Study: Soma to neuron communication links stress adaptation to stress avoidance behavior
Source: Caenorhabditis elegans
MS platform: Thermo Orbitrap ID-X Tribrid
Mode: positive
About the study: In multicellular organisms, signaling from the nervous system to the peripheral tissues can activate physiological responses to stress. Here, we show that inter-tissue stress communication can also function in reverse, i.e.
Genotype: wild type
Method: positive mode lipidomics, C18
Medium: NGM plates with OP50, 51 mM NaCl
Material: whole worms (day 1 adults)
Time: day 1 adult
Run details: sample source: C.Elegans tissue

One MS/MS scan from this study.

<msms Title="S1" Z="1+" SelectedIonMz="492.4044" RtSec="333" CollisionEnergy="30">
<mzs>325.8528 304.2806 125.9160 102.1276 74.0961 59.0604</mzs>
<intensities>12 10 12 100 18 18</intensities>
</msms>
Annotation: Tentative composition C30H54NO4+. This scan alone may not settle the call. The spectrum may be mixed.
Assigned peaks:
m/z 74.0961 C4H12N+
m/z 102.1276 C6H16N+
